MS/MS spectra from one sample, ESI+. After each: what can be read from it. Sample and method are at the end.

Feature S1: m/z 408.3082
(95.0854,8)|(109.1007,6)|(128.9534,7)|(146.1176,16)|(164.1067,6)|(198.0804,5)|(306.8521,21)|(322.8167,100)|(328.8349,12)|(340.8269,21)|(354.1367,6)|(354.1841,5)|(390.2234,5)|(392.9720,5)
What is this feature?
Tentative composition C24H42NO4+. A better scan would help confirm this. Much of the strong signal is not assigned to this ion. RT = 10.4 min

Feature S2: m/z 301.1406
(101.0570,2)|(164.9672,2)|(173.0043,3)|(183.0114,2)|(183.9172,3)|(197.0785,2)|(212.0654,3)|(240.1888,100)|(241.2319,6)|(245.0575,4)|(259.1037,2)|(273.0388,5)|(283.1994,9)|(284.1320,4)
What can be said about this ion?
Tentative composition C16H22NaO4+. A better scan would help confirm this. RT = 9.5 min

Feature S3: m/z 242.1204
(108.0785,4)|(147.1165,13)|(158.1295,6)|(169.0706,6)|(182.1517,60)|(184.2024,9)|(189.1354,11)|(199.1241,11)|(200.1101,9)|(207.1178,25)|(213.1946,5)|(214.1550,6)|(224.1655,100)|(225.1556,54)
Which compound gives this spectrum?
Tentative composition C12H20NO2S+. A better scan would help confirm this. Much of the strong signal is not assigned to this ion. RT = 10.6 min

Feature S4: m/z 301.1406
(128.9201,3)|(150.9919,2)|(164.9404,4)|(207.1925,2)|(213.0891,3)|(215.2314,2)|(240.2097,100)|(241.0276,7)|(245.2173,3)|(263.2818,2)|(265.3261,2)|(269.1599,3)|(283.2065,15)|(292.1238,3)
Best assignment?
Tentative composition C16H22NaO4+. A better scan would help confirm this. RT = 9.9 min

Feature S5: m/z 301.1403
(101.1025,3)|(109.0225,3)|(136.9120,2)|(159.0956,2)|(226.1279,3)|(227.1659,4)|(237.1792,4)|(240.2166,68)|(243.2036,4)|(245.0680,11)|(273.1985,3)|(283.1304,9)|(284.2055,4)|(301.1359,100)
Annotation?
Mass differences fit H2O to 283.1304. The ion is C16H22NaO4+. Another ion of the same compound would help confirm this. RT = 10.3 min

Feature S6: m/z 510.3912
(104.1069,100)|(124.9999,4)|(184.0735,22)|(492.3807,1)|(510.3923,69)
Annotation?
Main product ions: 184.0735 C5H15NO4P+, 104.1069 C5H14NO+. Likely the lipid LPC O-18:0 (C26H56NO6P, [M+H]+). (p = 0.75). RT = 10.0 min

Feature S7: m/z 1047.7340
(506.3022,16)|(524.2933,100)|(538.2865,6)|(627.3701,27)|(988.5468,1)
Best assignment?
Tentative composition C52H109N2O14P2+. A better scan would help confirm this. Much of the strong signal is not assigned to this ion. RT = 9.1 min

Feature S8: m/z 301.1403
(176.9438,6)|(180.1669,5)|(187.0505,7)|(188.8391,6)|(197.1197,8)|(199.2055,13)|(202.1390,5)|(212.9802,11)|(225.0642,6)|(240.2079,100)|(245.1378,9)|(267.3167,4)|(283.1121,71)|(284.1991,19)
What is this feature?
The ion is C16H22NaO4+. Another ion of the same compound would help confirm this. RT = 8.8 min

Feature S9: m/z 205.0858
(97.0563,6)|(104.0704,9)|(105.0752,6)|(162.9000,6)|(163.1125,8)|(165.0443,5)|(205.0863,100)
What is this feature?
Tentative composition C12H13O3+. A better scan would help confirm this. RT = 9.9 min

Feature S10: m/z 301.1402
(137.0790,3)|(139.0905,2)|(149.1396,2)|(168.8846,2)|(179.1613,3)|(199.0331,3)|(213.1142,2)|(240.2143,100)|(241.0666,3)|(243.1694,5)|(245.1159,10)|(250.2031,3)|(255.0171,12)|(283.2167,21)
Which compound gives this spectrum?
Tentative composition C16H22NaO4+. A better scan would help confirm this. RT = 9.2 min

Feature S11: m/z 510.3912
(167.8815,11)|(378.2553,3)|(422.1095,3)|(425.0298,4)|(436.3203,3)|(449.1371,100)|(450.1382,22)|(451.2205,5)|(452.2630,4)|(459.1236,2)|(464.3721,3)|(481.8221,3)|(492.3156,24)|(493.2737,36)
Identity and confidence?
Tentative composition C26H57NO6P+. Much of the strong signal is not assigned to this ion. RT = 10.2 min

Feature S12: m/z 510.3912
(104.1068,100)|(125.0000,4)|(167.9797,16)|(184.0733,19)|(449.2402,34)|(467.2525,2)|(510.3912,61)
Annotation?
Main product ions: 184.0733 C5H15NO4P+, 125.0000 C2H6O4P+, 104.1068 C5H14NO+. A weak lead: LPC O-18:0, C26H56NO6P, [M+H]+. (p = 0.68). RT = 10.2 min

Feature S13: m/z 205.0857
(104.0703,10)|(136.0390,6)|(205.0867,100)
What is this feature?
Tentative composition C12H13O3+. A better scan would help confirm this. RT = 10.3 min

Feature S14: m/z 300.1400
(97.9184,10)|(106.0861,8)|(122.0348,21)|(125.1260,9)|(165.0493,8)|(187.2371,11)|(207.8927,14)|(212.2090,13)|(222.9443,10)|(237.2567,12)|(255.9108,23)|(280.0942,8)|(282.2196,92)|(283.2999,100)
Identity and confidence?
Small ions: 106.0861 C4H12NO2+. Formula: undetermined. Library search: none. RT = 10.2 min

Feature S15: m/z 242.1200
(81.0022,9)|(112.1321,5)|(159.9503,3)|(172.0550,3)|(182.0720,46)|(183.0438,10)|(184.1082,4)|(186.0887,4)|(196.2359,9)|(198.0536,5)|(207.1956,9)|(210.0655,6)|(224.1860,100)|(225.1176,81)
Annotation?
Tentative composition C12H20NO2S+. A better scan would help confirm this. Much of the strong signal is not assigned to this ion. RT = 10.3 min

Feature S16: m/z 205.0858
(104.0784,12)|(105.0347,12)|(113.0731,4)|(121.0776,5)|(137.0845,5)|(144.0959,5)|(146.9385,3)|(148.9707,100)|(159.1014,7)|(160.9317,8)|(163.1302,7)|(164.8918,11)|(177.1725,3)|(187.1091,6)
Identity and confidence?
Tentative composition C12H13O3+. A better scan would help confirm this. Much of the strong signal is not assigned to this ion. RT = 9.9 min

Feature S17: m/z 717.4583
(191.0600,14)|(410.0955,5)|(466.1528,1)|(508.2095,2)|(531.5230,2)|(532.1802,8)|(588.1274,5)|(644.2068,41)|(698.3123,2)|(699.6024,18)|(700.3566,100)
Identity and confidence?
Tentative composition C42H61N4O6+. A better scan would help confirm this. Much of the strong signal is not assigned to this ion. RT = 10.4 min

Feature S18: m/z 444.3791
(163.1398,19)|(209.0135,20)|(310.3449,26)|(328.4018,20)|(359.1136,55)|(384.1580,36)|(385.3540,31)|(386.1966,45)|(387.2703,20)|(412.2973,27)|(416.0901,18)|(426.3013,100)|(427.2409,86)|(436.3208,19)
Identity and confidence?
Tentative composition C24H50N3O4+. A better scan would help confirm this. Much of the strong signal is not assigned to this ion. RT = 9.9 min

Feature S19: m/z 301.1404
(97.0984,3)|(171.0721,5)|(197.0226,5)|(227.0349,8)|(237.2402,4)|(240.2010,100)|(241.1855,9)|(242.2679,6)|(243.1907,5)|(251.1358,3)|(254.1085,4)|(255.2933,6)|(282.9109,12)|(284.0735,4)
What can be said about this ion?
The ion is C16H22NaO4+. Another ion of the same compound would help confirm this. RT = 10.5 min

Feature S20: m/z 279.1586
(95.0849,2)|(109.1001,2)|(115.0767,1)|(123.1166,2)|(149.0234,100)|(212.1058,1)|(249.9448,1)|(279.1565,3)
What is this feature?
Tentatively Dibutyl phthalate, CCCCOC(=O)c1ccccc1C(=O)OCCCC or a related isomer (C16H22O4, [M+H]+). Class: Benzene and substituted derivatives. (p = 0.52). RT = 9.2 min.
Chance of each structure for C16H22O4 [M+H]+: Dibutyl phthalate, CCCCOC(=O)c1ccccc1C(=O)OCCCC 52%; Diisobutyl phthalate, CC(C)COC(=O)c1ccccc1C(=O)OCC(C)C 7%; MEHP, CCCCC(CC)COC(=O)c1ccccc1C(=O)O 5%; something else 36%

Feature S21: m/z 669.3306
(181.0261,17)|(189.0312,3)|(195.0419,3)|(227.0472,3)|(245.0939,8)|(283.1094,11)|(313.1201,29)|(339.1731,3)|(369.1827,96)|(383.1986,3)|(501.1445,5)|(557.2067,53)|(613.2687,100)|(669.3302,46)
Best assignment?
Mass differences fit C4H8 to 613.2687. Tentative formulas, best first: C34H55O9P2+ 0.18. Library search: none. RT = 9.0 min

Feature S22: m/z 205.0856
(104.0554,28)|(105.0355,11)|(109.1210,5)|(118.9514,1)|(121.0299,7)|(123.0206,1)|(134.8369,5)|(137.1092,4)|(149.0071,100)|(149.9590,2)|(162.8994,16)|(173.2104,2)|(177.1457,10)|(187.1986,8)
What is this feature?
Tentative composition C12H13O3+. A better scan would help confirm this. Much of the strong signal is not assigned to this ion. RT = 9.3 min

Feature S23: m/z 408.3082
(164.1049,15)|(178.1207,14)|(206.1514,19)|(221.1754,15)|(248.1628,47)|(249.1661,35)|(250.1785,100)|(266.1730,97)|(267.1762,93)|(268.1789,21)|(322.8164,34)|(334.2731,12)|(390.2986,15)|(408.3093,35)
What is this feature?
Mass differences fit H2O to 390.2986. Tentative composition C22H43NNaO4+. Another ion of the same compound would help confirm this. (p = 0.51). RT = 9.7 min

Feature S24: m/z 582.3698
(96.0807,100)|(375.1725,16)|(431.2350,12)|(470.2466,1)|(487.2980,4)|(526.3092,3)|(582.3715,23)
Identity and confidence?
Small ions: 96.0807 C6H10N+. Tentative formulas, best first: C35H53NO4P+ 0.23. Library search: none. RT = 10.1 min

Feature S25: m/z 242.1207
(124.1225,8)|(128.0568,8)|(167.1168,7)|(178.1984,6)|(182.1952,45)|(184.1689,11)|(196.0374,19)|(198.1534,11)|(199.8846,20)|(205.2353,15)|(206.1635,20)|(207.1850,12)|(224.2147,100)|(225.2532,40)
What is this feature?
Tentative composition C12H20NO2S+. A better scan would help confirm this. Much of the strong signal is not assigned to this ion. RT = 10.0 min

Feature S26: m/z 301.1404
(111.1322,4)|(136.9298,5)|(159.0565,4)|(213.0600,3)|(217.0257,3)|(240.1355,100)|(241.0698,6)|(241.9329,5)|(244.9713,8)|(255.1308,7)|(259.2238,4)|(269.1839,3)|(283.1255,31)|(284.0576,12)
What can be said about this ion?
Tentative composition C16H22NaO4+. A better scan would help confirm this. (p = 0.74). RT = 9.3 min

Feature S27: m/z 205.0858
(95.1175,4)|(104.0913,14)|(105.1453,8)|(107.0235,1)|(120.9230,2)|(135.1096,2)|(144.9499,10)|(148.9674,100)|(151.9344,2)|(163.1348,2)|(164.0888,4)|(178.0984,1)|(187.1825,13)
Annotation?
Tentative composition C12H13O3+. A better scan would help confirm this. Much of the strong signal is not assigned to this ion. RT = 9.5 min

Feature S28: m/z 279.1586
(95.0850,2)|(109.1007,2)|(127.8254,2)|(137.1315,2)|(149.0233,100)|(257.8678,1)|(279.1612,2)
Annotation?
Tentatively Dibutyl phthalate, CCCCOC(=O)c1ccccc1C(=O)OCCCC or a related isomer (C16H22O4, [M+H]+). Class: Benzene and substituted derivatives. (p = 0.52). RT = 9.1 min.
Chance of each structure for C16H22O4 [M+H]+: Dibutyl phthalate, CCCCOC(=O)c1ccccc1C(=O)OCCCC 52%; Diisobutyl phthalate, CC(C)COC(=O)c1ccccc1C(=O)OCC(C)C 7%; MEHP, CCCCC(CC)COC(=O)c1ccccc1C(=O)O 5%; something else 36%

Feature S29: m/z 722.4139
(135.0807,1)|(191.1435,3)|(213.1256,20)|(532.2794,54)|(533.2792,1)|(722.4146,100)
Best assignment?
[M+Na]+ of C42H57N3O6; best candidate, uncertain: Antioxidant TH-1790, Cc1cc(C(C)(C)C)c(O)c(C)c1Cn1c(=O)n(Cc2c(C)cc(C(C)(C)C)c(O)c2C)c(=O)n(Cc2c(C)cc(C(C)(C)C)c(O)c2C)c1=O. (p = 0.57). RT = 10.5 min.
Chance of each structure for C42H57N3O6 [M+Na]+: Antioxidant TH-1790, Cc1cc(C(C)(C)C)c(O)c(C)c1Cn1c(=O)n(Cc2c(C)cc(C(C)(C)C)c(O)c2C)c(=O)n(Cc2c(C)cc(C(C)(C)C)c(O)c2C)c1=O 57%; CCc1cc(Cn2c(=O)n(Cc3cc(CC)c(O)c(C(C)(C)C)c3)c(=O)n(Cc3cc(CC)c(O)c(C(C)(C)C)c3)c2=O)cc(C(C)(C)C)c1O 4%; CC(C)c1cc(Cn2c(=O)n(Cc3cc(C(C)C)c(O)c(C(C)C)c3)c(=O)n(Cc3cc(C(C)C)c(O)c(C(C)C)c3)c2=O)cc(C(C)C)c1O 4%; something else 35%

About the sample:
Organism or sample type: Homo sapiens
Acquired on: LTQ Velos ETD
Sample: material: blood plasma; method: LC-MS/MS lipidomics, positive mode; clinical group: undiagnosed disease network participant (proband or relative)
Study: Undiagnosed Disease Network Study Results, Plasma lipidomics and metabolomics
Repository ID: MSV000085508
